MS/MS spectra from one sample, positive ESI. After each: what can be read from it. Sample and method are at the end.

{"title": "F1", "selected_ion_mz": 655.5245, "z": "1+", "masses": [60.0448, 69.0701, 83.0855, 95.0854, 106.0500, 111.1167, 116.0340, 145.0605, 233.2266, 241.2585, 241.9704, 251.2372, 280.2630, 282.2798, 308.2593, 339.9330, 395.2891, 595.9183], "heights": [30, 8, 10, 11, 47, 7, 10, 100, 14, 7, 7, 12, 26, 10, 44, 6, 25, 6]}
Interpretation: Likely formula C37H70N2O7 ([M+H]+, ion C37H71N2O7+). Confidence 0.95. tR 9.9 min.
Annotated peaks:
- 395.2891 C22H39N2O4+
- 308.2593 C19H34NO2+
- 282.2798 C18H36NO+
- 280.2630 C18H34NO+
- 251.2372 C17H31O+
- 233.2266 C17H29+
- 145.0605 C5H9N2O3+
- 116.0340 C4H6NO3+
- 111.1167 C8H15+
- 106.0500 C3H8NO3+
- 95.0854 C7H11+
- 83.0855 C6H11+
- 69.0701 C5H9+
- 60.0448 C2H6NO+
Structure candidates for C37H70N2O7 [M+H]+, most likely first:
- CC(C)CCCCCCCCCCCC(=O)OC(CCCCCCCCCCCC(C)C)CC(=O)NCC(=O)NC(CO)C(=O)O 0.30
- NAGlySer 15:0/17:0, CCCCCCCCCCCCCCC(=O)OC(CCCCCCCC)CCCCCCCC(=O)NCC(=O)NC(CO)C(=O)O 0.03
- not listed 0.67

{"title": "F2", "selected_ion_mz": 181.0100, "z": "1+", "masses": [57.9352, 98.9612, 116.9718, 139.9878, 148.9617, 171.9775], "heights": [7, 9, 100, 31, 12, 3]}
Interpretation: Reads as inorganic or metal-containing ion. Confidence 0.80. tR 10.0 min.

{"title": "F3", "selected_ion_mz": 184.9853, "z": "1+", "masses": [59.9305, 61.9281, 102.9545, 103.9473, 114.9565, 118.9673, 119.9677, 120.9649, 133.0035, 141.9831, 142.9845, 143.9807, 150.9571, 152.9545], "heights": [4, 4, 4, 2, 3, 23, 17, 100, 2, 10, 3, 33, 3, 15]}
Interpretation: Reads as inorganic or metal-containing ion. Confidence 0.80. tR 9.9 min.

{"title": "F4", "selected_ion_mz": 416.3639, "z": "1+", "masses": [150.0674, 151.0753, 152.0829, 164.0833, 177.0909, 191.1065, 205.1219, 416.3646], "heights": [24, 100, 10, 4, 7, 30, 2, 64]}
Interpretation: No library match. Formula candidates: C24H51NO2P+ 0.08. tR 9.8 min.

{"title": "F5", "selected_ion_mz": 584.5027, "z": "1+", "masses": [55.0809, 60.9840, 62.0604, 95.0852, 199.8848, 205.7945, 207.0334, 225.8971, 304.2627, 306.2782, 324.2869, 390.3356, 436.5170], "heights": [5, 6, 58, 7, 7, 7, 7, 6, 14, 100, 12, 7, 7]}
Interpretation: Best ion formula, uncertain: C38H66NO3+. This scan alone may not settle the call. Confidence 0.70. tR 10.0 min.
Annotated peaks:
- 390.3356 C25H44NO2+
- 306.2782 C20H36NO+
- 304.2627 C20H34NO+
- 95.0852 C7H11+
- 62.0604 C2H8NO+

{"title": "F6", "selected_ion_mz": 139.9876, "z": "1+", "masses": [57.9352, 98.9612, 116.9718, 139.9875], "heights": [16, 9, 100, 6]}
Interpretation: Reads as inorganic or metal-containing ion. Confidence 0.80. tR 9.8 min.

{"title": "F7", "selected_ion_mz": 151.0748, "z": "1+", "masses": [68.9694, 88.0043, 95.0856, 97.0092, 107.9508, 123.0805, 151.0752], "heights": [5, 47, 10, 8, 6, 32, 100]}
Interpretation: Composition C9H11O2+; not identified further. This scan alone may not settle the call. tR 9.9 min.

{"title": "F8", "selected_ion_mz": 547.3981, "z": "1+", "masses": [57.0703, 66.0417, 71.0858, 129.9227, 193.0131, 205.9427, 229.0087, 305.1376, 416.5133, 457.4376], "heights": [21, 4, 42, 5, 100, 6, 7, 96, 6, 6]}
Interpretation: Likely formula C33H54O6 ([M+H]+, ion C33H55O6+). Likely class: Benzene and substituted derivatives. Confidence 0.99. tR 10.1 min.
Annotated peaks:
- 305.1376 C17H21O5+
- 193.0131 C9H5O5+
- 71.0858 C5H11+
- 57.0703 C4H9+
Structure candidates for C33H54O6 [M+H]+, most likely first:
- Tris(2-ethylhexyl)trimellitate, CCCCC(CC)COC(=O)c1ccc(C(=O)OCC(CC)CCCC)c(C(=O)OCC(CC)CCCC)c1 0.30
- tris(6-methylheptyl) benzene-1,2,4-tricarboxylate, CC(C)CCCCCOC(=O)c1ccc(C(=O)OCCCCCC(C)C)c(C(=O)OCCCCCC(C)C)c1 0.12
- trioctyl benzene-1,2,4-tricarboxylate, CCCCCCCCOC(=O)c1ccc(C(=O)OCCCCCCCC)c(C(=O)OCCCCCCCC)c1 0.11
- tris(2-ethylhexyl) benzene-1,2,3-tricarboxylate, CCCCC(CC)COC(=O)c1cccc(C(=O)OCC(CC)CCCC)c1C(=O)OCC(CC)CCCC 0.04
- tris(6-methylheptyl) benzene-1,2,3-tricarboxylate, CC(C)CCCCCOC(=O)c1cccc(C(=O)OCCCCCC(C)C)c1C(=O)OCCCCCC(C)C 0.04
- not listed 0.39

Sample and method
Organism or sample type: Homo sapiens
Acquired on: Q Exactive
Preparation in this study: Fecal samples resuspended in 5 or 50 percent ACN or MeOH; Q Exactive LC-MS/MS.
Study design: A practice dataset for characterizing human fecal extracts. Feces were resuspended in different solvents (acetonitrile or methanol) at two concentrations (5 and 50), with solvent controls, blank injections, washes and a standard mix.
Sample metadata: extract: 5% acetonitrile; material: feces
Study: Fecal characterization test dataset
